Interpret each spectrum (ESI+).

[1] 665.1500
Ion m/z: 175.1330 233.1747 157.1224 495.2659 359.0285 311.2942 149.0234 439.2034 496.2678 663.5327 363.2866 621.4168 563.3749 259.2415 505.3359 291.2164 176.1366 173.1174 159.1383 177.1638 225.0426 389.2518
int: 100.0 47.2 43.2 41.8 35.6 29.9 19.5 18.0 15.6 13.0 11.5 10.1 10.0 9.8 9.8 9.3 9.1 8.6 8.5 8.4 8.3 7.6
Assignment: By mass alone: 159.1383 C9H19O2+. Observed at 3772 s.

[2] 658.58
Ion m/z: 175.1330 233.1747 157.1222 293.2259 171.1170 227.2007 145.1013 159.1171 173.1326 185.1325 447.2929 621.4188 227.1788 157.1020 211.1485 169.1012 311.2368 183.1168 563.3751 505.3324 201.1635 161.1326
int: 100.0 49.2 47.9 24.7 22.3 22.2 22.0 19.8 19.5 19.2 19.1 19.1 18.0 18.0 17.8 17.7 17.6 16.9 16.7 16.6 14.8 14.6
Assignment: By mass alone: 171.1170 C13H15+, 161.1326 C12H17+, 159.1171 C12H15+, 157.1020 C12H13+, 145.1013 C11H13+. Observed at 3772 s.

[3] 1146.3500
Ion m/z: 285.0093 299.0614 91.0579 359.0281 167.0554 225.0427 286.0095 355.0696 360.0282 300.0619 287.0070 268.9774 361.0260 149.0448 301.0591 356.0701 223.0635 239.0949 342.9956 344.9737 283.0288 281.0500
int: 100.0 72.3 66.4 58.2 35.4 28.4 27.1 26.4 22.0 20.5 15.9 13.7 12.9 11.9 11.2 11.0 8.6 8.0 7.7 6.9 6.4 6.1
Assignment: Likely siloxane background ion. Observed at 3773 s.

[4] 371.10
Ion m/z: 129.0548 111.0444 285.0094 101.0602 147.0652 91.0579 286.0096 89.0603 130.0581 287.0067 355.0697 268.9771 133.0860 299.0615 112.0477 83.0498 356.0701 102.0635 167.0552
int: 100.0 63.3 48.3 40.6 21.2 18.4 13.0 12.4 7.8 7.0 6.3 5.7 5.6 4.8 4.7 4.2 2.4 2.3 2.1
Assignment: By mass alone: 129.0548 C6H9O3+, 111.0444 C6H7O2+, 101.0602 C5H9O2+, 89.0603 C4H9O2+. Observed at 3777 s.

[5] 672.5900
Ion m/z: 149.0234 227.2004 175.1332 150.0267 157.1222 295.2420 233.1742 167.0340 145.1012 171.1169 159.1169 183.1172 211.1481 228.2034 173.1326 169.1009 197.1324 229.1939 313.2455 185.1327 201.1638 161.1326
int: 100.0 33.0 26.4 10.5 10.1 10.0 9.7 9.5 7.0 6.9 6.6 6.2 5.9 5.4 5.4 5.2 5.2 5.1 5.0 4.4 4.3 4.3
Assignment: By mass alone: 173.1326 C13H17+, 159.1169 C12H15+. Observed at 3777 s.

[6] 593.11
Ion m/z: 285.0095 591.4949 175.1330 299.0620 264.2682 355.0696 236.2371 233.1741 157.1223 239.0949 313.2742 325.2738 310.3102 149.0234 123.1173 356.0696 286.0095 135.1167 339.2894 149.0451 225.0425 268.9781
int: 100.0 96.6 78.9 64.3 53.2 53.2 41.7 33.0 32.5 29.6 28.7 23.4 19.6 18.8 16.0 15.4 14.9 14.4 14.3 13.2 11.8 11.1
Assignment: By mass alone: 149.0451 C5H9O5+, 123.1173 C9H15+. Observed at 3778 s.

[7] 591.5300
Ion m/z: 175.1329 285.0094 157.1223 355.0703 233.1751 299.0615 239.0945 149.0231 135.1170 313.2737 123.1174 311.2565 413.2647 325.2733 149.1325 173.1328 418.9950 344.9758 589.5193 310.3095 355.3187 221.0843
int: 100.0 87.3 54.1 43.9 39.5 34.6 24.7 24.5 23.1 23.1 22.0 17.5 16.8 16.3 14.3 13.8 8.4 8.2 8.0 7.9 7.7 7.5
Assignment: By mass alone: 173.1328 C13H17+, 135.1170 C10H15+, 123.1174 C9H15+. Observed at 3780 s.

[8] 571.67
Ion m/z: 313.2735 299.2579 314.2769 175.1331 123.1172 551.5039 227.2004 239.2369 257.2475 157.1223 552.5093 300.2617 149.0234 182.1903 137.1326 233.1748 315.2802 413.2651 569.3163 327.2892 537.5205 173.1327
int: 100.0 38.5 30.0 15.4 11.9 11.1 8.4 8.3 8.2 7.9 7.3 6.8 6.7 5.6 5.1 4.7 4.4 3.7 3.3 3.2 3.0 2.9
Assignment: By mass alone: 137.1326 C10H17+, 123.1172 C9H15+. Observed at 3780 s.

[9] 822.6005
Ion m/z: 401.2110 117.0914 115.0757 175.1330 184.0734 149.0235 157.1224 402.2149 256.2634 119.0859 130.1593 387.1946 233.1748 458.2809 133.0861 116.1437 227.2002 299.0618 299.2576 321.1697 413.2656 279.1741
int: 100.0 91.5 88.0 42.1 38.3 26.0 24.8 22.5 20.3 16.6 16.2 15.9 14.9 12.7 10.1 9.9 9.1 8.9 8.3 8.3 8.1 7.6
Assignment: By mass alone: 130.1593 C8H20N+, 119.0859 C9H11+, 117.0914 C6H13O2+, 116.1437 C7H18N+, 115.0757 C6H11O2+. Observed at 3780 s.

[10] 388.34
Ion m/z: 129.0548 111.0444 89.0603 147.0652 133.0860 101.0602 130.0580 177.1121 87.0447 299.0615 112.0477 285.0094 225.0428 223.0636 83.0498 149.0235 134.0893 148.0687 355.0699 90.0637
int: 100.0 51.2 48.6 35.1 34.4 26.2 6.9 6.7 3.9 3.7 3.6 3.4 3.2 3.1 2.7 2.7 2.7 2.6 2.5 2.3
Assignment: By mass alone: 129.0548 C6H9O3+, 111.0444 C6H7O2+, 101.0602 C5H9O2+, 89.0603 C4H9O2+. Often a marker: 89.0603 (polyethylene glycol unit); isomers are possible. Observed at 3782 s.

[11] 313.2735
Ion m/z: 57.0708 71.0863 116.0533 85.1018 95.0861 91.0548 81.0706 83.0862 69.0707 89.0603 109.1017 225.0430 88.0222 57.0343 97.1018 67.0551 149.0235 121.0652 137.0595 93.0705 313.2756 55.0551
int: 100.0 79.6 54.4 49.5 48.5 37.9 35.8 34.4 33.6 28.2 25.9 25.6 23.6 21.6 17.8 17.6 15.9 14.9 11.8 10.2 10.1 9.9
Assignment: By mass alone: 109.1017 C8H13+, 97.1018 C7H13+, 95.0861 C7H11+, 93.0705 C7H9+, 91.0548 C7H7+, 89.0603 C4H9O2+, 85.1018 C6H13+, 83.0862 C6H11+, 81.0706 C6H9+, 71.0863 C5H11+, 69.0707 C5H9+, 67.0551 C5H7+, 57.0343 C3H5O+. Often a marker: 91.0548 (benzyl or tropylium), 89.0603 (polyethylene glycol unit); isomers are possible. Observed at 3782 s.

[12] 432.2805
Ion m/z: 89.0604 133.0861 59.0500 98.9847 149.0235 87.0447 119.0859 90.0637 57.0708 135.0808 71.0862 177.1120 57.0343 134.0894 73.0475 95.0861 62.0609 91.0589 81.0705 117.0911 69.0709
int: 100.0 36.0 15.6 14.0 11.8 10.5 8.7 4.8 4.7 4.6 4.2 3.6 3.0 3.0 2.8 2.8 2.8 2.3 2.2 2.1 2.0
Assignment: By mass alone: 119.0859 C9H11+, 89.0604 C4H9O2+, 87.0447 C4H7O2+, 59.0500 C3H7O+. Often a marker: 89.0604 (polyethylene glycol unit); isomers are possible. Observed at 3782 s.

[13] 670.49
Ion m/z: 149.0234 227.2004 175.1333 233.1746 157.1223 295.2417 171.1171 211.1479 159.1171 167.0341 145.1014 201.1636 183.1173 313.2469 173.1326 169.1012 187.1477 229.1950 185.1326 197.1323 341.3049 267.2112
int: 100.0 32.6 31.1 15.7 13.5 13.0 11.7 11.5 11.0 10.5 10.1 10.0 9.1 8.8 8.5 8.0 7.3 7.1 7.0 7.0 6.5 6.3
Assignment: By mass alone: 173.1326 C13H17+, 171.1171 C13H15+, 159.1171 C12H15+, 145.1014 C11H13+. Observed at 3783 s.

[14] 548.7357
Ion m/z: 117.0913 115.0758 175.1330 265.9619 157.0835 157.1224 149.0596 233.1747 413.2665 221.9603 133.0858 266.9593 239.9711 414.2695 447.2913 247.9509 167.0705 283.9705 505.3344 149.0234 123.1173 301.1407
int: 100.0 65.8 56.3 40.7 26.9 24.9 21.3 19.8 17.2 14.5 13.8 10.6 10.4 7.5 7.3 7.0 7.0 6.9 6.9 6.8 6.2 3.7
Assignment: By mass alone: 123.1173 C9H15+, 117.0913 C6H13O2+, 115.0758 C6H11O2+. Observed at 3784 s.

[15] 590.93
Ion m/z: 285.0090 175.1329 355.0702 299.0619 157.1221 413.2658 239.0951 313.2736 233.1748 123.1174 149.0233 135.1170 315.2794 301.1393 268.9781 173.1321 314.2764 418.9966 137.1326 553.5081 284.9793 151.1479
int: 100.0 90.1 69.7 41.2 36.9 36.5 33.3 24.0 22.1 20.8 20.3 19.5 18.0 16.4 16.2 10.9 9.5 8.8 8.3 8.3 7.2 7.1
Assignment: By mass alone: 137.1326 C10H17+, 135.1170 C10H15+, 123.1174 C9H15+. Observed at 3784 s.

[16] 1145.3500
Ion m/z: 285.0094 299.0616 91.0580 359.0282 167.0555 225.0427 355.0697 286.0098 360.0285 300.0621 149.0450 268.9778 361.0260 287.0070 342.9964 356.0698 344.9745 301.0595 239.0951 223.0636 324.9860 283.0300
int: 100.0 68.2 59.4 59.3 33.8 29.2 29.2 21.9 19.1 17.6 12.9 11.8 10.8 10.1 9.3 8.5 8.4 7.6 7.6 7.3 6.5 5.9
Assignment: Likely siloxane background ion. Observed at 3784 s.

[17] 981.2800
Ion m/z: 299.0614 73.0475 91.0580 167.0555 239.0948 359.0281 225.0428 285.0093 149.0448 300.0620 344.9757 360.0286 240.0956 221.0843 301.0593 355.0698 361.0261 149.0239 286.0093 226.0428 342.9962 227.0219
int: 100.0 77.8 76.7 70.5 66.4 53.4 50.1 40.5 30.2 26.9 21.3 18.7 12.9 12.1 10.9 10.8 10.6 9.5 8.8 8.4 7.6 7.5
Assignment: Likely siloxane background ion. Observed at 3784 s.

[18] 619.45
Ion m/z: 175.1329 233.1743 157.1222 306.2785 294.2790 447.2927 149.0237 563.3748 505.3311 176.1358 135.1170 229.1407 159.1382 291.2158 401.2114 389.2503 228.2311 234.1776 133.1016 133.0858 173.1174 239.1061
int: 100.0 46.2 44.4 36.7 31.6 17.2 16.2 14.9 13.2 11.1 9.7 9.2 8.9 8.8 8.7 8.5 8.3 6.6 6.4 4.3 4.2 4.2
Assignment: By mass alone: 135.1170 C10H15+. Observed at 3786 s.

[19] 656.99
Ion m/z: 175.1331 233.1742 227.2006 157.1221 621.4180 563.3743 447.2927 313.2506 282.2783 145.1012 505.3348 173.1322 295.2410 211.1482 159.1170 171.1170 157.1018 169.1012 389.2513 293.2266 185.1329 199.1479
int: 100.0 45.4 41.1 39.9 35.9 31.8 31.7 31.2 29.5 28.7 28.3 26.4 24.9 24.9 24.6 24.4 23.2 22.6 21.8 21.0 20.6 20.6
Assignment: By mass alone: 171.1170 C13H15+, 159.1170 C12H15+, 157.1018 C12H13+, 145.1012 C11H13+. Observed at 3788 s.

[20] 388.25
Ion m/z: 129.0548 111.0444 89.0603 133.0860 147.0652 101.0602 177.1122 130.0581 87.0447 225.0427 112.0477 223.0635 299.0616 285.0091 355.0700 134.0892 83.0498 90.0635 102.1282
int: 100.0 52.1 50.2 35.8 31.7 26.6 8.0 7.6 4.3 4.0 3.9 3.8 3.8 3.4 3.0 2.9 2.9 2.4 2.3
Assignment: By mass alone: 129.0548 C6H9O3+, 111.0444 C6H7O2+, 101.0602 C5H9O2+, 89.0603 C4H9O2+. Often a marker: 89.0603 (polyethylene glycol unit); isomers are possible. Observed at 3788 s.

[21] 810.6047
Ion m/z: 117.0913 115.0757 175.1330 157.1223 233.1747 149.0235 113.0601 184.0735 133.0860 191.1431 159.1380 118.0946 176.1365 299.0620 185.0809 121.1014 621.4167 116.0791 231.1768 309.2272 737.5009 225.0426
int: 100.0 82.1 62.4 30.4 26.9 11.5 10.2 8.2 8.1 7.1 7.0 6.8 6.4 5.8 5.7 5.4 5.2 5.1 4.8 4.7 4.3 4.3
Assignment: By mass alone: 121.1014 C9H13+, 117.0913 C6H13O2+, 115.0757 C6H11O2+, 113.0601 C6H9O2+. Observed at 3789 s.

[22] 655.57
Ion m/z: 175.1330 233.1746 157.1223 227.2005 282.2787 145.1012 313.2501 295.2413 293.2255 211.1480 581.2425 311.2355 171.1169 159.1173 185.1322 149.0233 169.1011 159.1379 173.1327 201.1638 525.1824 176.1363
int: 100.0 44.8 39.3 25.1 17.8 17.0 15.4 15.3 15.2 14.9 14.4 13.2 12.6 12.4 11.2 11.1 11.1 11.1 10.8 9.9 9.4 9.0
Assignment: By mass alone: 173.1327 C13H17+, 159.1173 C12H15+, 145.1012 C11H13+. Observed at 3790 s.

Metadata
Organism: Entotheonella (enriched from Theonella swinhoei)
Acquired on: Q Exactive
Data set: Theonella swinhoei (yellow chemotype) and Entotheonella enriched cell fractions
